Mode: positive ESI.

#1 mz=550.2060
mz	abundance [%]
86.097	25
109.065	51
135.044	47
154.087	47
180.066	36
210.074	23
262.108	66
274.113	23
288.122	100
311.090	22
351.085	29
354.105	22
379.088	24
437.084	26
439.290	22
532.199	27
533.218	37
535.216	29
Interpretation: Formula candidates: C23H37NO12P+ (78% of fragment height); C28H33NNaO9+ (73% of fragment height). The first would be C23H36NO12P as [M+H]+. If C23H37NO12P+: assigned ions: 437.084 C16H22O12P+, 351.085 C13H20O9P+, 311.090 C11H20O8P+, 262.108 C14H16NO4+, 180.066 C9H10NO3+, 154.087 C8H12NO2+, 135.044 C8H7O2+, 109.065 C7H9O+, 86.097 C5H12N+. tR 3.2 min.

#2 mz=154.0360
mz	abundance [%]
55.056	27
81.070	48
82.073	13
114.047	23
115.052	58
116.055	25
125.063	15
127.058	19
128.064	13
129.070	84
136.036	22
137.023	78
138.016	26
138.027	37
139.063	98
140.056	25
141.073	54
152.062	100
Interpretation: No confident match or formula. tR 3.2 min.

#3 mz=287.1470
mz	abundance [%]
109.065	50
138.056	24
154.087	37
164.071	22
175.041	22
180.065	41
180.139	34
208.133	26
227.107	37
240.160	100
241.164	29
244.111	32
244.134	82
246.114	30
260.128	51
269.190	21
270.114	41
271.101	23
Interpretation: Small ions: 154.087 C8H12NO2+, 138.056 C7H8NO2+. tR 3.2 min.

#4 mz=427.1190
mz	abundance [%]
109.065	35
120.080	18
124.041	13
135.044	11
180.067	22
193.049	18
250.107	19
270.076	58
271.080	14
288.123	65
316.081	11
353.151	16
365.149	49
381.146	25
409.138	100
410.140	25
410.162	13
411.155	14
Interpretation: Small ions: 120.080 C8H10N+, 109.065 C7H9O+. Commonly read as 120.080 (phenylalanine immonium), though other structures fit. tR 3.2 min.

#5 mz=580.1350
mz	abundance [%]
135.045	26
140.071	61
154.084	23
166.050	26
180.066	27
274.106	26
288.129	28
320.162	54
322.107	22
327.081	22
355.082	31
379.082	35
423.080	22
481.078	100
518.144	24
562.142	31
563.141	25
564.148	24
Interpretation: Small ions: 140.071 C7H10NO2+. tR 3.2 min.

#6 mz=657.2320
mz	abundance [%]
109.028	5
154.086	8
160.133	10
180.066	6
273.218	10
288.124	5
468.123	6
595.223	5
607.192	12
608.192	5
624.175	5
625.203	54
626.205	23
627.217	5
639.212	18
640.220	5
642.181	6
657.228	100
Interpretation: Not annotated. tR 3.3 min.

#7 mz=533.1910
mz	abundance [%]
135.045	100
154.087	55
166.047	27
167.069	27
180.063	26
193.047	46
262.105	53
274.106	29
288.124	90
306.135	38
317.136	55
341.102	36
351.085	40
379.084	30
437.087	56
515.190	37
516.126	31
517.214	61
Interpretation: Unassigned. tR 3.3 min.

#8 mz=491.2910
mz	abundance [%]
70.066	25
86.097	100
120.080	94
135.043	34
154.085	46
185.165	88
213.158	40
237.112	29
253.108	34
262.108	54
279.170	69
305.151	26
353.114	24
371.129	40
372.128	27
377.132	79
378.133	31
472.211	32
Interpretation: Small ions: 120.080 C8H10N+, 86.097 C5H12N+, 70.066 C4H8N+. Commonly read as 120.080 (phenylalanine immonium), 86.097 (leucine or isoleucine immonium), 70.066 (proline immonium), though other structures fit. tR 3.3 min.

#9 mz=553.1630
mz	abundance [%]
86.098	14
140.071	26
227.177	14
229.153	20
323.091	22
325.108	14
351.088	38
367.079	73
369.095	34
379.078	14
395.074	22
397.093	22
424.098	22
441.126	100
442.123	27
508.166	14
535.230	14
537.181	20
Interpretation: Small ions: 140.071 C7H10NO2+. tR 3.3 min.

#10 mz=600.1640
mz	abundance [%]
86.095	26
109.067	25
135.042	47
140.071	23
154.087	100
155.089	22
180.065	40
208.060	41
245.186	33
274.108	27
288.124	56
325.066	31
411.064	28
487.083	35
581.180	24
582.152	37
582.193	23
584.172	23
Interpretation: Mass differences fit H2O to 582.152. Small ions: 154.087 C8H12NO2+, 140.071 C7H10NO2+. tR 3.3 min.

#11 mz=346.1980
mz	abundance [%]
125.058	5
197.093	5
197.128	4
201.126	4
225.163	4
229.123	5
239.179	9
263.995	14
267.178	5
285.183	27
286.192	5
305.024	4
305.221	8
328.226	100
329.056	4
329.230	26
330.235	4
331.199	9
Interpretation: Ion formula probably C15H28N3O6+. This spectrum alone may not be enough to confirm it. tR 3.3 min.

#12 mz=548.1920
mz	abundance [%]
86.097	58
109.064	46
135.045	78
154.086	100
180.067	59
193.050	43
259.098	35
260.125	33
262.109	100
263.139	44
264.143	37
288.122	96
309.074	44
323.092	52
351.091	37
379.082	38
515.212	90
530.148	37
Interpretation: Small ions: 154.086 C8H12NO2+, 86.097 C5H12N+. Commonly read as 86.097 (leucine or isoleucine immonium), though other structures fit. tR 3.3 min.

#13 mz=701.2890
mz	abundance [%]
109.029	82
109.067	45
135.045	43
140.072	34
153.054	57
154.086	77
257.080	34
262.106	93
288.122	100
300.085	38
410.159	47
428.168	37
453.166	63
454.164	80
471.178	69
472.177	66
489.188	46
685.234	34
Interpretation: Small ions: 140.072 C7H10NO2+, 109.029 C6H5O2+. tR 3.3 min.

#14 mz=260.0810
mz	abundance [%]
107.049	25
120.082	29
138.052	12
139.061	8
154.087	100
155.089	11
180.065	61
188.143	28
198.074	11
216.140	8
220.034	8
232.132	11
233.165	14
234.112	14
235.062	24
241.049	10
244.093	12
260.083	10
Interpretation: Small ions: 154.087 C8H12NO2+, 120.082 C8H10N+, 107.049 C7H7O+. Commonly read as 120.082 (phenylalanine immonium), though other structures fit. tR 3.3 min.

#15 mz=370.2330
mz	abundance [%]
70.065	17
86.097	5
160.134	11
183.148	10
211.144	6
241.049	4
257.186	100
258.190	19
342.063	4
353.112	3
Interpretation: Small ions: 160.134 C8H18NO2+, 70.065 C4H8N+. Commonly read as 70.065 (proline immonium), though other structures fit. tR 3.3 min.

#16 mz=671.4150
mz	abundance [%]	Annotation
70.065	49	C4H8N+
86.096	58
109.065	50	C7H9O+
135.044	66	C8H7O2+
140.069	74	C5H8N4O+•
154.086	44	C8H12NO2+
166.052	66	C11H6N2+•
193.085	69	C9H11N3O2+•
219.102	63	C13H15O3+
237.110	94	C9H13N6O2+
257.082	42
262.115	72	C8H16N5O5+
263.138	100
274.106	48
288.123	86	C16H18NO4+
321.146	58
458.147	56
652.246	49
Interpretation: Ion formula probably C35H55N6O7+. This spectrum alone may not be enough to confirm it. Confidence 0.58. tR 3.4 min.
Structure candidates for C35H54N6O7 [M+H]+, most likely first: CC(C)CC(NC(=O)C(Cc1ccccc1)NC(=O)C1CCCN1C(=O)C1CCCN1C(=O)C(NC(=O)C(N)C(C)C)C(C)C)C(=O)O (0.32); something else (0.68)

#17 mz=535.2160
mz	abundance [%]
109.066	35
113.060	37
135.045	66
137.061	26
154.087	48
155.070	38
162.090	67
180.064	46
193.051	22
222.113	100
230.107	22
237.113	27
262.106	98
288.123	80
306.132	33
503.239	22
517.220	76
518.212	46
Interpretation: Small ions: 154.087 C8H12NO2+, 113.060 C6H9O2+. tR 3.4 min.

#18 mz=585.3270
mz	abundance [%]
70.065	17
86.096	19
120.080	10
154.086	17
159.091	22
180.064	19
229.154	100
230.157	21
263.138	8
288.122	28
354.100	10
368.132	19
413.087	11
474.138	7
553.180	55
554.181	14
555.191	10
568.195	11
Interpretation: Small ions: 86.096 C5H12N+, 70.065 C4H8N+. Commonly read as 86.096 (leucine or isoleucine immonium), 70.065 (proline immonium), though other structures fit. tR 3.4 min.

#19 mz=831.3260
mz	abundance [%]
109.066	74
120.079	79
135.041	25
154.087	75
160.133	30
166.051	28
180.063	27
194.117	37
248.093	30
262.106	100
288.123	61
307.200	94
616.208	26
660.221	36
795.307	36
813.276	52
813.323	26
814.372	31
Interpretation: Mass differences fit 2 H2O to 795.307. Small ions: 160.133 C8H18NO2+, 154.087 C8H12NO2+, 109.066 C7H9O+. tR 3.4 min.

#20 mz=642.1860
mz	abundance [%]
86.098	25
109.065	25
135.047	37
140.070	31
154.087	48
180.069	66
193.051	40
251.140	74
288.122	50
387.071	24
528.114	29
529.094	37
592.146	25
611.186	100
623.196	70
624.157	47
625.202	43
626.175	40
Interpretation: Small ions: 154.087 C8H12NO2+, 109.065 C7H9O+. tR 3.4 min.

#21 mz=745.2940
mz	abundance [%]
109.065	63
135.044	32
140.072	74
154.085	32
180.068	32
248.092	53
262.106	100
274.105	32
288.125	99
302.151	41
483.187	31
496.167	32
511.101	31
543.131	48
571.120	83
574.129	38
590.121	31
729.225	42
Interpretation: Small ions: 140.072 C7H10NO2+, 109.065 C7H9O+. tR 3.4 min.

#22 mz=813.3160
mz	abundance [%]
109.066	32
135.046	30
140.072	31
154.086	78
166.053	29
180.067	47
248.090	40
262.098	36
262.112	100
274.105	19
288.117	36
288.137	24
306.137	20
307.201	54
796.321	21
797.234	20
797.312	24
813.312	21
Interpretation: Small ions: 154.086 C8H12NO2+, 140.072 C7H10NO2+, 109.066 C7H9O+. tR 3.4 min.

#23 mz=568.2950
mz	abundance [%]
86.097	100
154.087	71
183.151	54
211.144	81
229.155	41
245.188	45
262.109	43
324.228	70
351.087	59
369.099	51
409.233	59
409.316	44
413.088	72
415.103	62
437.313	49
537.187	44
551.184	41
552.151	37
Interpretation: Small ions: 154.087 C8H12NO2+, 86.097 C5H12N+. Commonly read as 86.097 (leucine or isoleucine immonium), though other structures fit. tR 3.4 min.

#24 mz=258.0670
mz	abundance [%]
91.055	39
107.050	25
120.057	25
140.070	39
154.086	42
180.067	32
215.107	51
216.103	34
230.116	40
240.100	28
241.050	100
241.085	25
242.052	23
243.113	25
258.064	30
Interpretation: Small ions: 91.055 C7H7+. Commonly read as 91.055 (benzyl or tropylium), though other structures fit. tR 3.4 min.

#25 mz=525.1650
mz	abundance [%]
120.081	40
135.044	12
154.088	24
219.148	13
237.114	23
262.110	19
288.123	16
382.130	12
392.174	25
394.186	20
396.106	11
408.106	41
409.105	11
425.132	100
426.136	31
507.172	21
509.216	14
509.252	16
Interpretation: Small ions: 120.081 C8H10N+. Commonly read as 120.081 (phenylalanine immonium), though other structures fit. tR 3.4 min.

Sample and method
Source: Lecanicillium psalliotae
Mass spectrometer: Xevo TQ MS
Sample: strain: H35; medium: brown rice
Title: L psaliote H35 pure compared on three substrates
